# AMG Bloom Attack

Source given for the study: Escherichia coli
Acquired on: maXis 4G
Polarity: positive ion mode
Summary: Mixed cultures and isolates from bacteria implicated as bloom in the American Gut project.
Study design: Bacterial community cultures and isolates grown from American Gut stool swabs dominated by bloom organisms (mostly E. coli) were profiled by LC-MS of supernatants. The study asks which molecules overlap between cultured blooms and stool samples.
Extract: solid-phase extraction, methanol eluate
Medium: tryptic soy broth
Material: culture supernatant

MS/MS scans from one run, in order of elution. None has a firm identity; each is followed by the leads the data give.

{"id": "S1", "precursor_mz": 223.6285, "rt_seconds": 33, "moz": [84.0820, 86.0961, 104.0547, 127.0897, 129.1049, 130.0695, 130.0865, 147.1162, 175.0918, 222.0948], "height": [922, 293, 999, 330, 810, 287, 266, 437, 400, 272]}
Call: Unassigned.

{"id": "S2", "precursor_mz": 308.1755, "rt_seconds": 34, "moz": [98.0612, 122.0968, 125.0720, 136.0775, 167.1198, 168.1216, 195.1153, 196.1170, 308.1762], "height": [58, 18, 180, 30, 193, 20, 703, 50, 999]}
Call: Small ions: 125.0720 C6H9N2O+, 98.0612 C5H8NO+.

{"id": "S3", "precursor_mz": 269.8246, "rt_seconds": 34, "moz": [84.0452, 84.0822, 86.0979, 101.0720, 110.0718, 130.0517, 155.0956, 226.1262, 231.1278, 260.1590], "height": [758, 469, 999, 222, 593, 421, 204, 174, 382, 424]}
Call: Unassigned.

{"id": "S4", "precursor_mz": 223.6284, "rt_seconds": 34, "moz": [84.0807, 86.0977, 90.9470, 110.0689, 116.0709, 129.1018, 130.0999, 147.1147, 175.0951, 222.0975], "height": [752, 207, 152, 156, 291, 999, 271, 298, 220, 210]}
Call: Unassigned.

{"id": "S5", "precursor_mz": 308.1740, "rt_seconds": 34, "moz": [98.0602, 122.0986, 125.0714, 136.0774, 166.0986, 167.1190, 195.1143, 196.1180, 258.1462, 308.1740], "height": [38, 12, 82, 20, 16, 95, 428, 36, 13, 999], "ion": ["C5H8NO+", "", "C6H9N2O+", "", "", "C9H15N2O+", "C10H15N2O2+", "", "", "C14H22N5O3+ (precursor)"]}
Call: Likely formula C14H21N5O3 ([M+H]+, ion C14H22N5O3+).

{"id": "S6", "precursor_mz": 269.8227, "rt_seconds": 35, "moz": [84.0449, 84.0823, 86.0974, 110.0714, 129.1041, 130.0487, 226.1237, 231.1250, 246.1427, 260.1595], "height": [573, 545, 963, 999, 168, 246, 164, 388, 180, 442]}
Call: Unknown.

{"id": "S7", "precursor_mz": 308.1732, "rt_seconds": 35, "moz": [98.0592, 125.0715, 136.0765, 166.0977, 167.1189, 168.1199, 195.1136, 196.1162, 258.1465, 308.1727], "height": [37, 71, 28, 19, 88, 12, 402, 38, 18, 999], "ion": ["C5H8NO+", "C6H9N2O+", "C8H10NO+", "C8H12N3O+", "C9H15N2O+", "", "C10H15N2O2+", "", "", "C14H22N5O3+ (precursor)"]}
Call: Likely formula C14H21N5O3 ([M+H]+, ion C14H22N5O3+).

{"id": "S8", "precursor_mz": 242.1879, "rt_seconds": 36, "moz": [84.0816, 85.0400, 86.0971, 112.0767, 141.1024, 152.1426, 197.1647, 225.1619, 226.1646, 242.1882], "height": [229, 78, 217, 94, 260, 138, 134, 869, 132, 999], "ion": ["C5H10N+", "C3H5N2O+", "C5H12N+", "C6H10NO+", "C7H13N2O+", "C10H18N+ loss of C2H6N2O2", "C11H21N2O+ loss of CH3NO", "", "", "C12H24N3O2+ (precursor)"]}
Call: Likely formula C12H23N3O2 ([M+H]+, ion C12H24N3O2+).
Candidates for C12H23N3O2 [M+H]+, with the chance of each: 3-(4-aminobutyl)-6-(2-methylpropyl)piperazine-2,5-dione, CC(C)CC1NC(=O)C(CCCCN)NC1=O: 0.40 | 3-(4-aminobutyl)-6-[(2S)-butan-2-yl]piperazine-2,5-dione, CCC(C)C1NC(=O)C(CCCCN)NC1=O (in silico): 0.10 | something else: 0.50

{"id": "S9", "precursor_mz": 251.1519, "rt_seconds": 36, "moz": [82.0541, 83.0631, 84.0796, 86.0989, 110.0714, 129.0993, 166.0635, 178.1341, 223.1530, 251.1521], "height": [35, 82, 44, 39, 454, 35, 40, 106, 57, 999], "ion": ["", "", "C5H10N+", "", "C5H8N3+", "", "", "C10H16N3+ loss of C2H3NO2", "C11H19N4O+ loss of CO", "C12H19N4O2+ (precursor)"]}
Call: Tentative composition C12H19N4O2+.
Candidates for C12H18N4O2 [M+H]+, with the chance of each: Cyclo(histidyl-leucyl), CC(C)CC1NC(=O)C(Cc2cnc[nH]2)NC1=O: 0.38 | something else: 0.62

{"id": "S10", "precursor_mz": 263.1753, "rt_seconds": 37, "moz": [84.0823, 86.0965, 116.0730, 129.1053, 136.0763, 156.0804, 157.1333, 185.1285, 227.1189, 244.1650], "height": [231, 873, 255, 204, 522, 406, 999, 199, 438, 897], "ion": ["", "C5H12N+", "", "", "C8H10NO+", "", "C8H17N2O+", "C9H17N2O2+ loss of C6H6", "", ""]}
Call: Tentative composition C15H23N2O2+.
Candidates for C15H22N2O2 [M+H]+, with the chance of each: N1-acetyl-N7-phenylacetyl cadaverine, CC(=O)NCCCCCNC(=O)Cc1ccccc1: 0.07 | 2-acetamido-N-benzyl-4-methylpentanamide, CC(=O)NC(CC(C)C)C(=O)NCc1ccccc1: 0.03 | something else: 0.90

{"id": "S11", "precursor_mz": 242.1879, "rt_seconds": 37, "moz": [84.0809, 86.0966, 112.0759, 113.1074, 141.1028, 152.1441, 197.1666, 225.1609, 226.1637, 242.1880], "height": [71, 78, 43, 42, 126, 50, 96, 857, 86, 999], "ion": ["C5H10N+", "C5H12N+", "C6H10NO+", "C6H13N2+", "C7H13N2O+", "C10H18N+ loss of C2H6N2O2", "", "C12H21N2O2+ loss of NH3", "", "C12H24N3O2+ (precursor)"]}
Call: Likely formula C12H23N3O2 ([M+H]+, ion C12H24N3O2+).
Candidates for C12H23N3O2 [M+H]+, with the chance of each: 3-(4-aminobutyl)-6-(2-methylpropyl)piperazine-2,5-dione, CC(C)CC1NC(=O)C(CCCCN)NC1=O: 0.40 | 3-(4-aminobutyl)-6-[(2S)-butan-2-yl]piperazine-2,5-dione, CCC(C)C1NC(=O)C(CCCCN)NC1=O (in silico): 0.10 | something else: 0.50

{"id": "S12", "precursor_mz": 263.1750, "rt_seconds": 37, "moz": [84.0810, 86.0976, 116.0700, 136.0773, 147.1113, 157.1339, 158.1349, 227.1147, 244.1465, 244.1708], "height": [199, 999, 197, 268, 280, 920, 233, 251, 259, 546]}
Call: Tentative composition C15H23N2O2+.

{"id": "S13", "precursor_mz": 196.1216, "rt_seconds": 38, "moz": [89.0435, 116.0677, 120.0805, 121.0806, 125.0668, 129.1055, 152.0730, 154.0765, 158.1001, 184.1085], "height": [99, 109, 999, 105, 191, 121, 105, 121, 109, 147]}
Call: Unassigned.

{"id": "S14", "precursor_mz": 242.1879, "rt_seconds": 39, "moz": [84.0809, 86.0965, 112.0770, 113.1077, 129.1017, 141.1021, 197.1659, 225.1614, 226.1644, 242.1878], "height": [82, 52, 40, 67, 38, 148, 101, 775, 73, 999], "ion": ["C5H10N+", "C5H12N+", "C6H10NO+", "C6H13N2+", "C6H13N2O+", "C7H13N2O+", "C11H21N2O+ loss of CH3NO", "C12H21N2O2+ loss of NH3", "", "C12H24N3O2+ (precursor)"]}
Call: Likely formula C12H23N3O2 ([M+H]+, ion C12H24N3O2+).
Candidates for C12H23N3O2 [M+H]+, with the chance of each: 3-(4-aminobutyl)-6-(2-methylpropyl)piperazine-2,5-dione, CC(C)CC1NC(=O)C(CCCCN)NC1=O: 0.40 | 3-(4-aminobutyl)-6-[(2S)-butan-2-yl]piperazine-2,5-dione, CCC(C)C1NC(=O)C(CCCCN)NC1=O (in silico): 0.10 | something else: 0.50

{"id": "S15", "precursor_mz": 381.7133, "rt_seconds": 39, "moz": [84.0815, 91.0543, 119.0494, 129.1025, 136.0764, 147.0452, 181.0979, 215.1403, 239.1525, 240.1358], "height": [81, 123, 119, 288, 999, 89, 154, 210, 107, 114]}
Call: Small ions: 91.0543 C7H7+, 84.0815 C5H10N+.
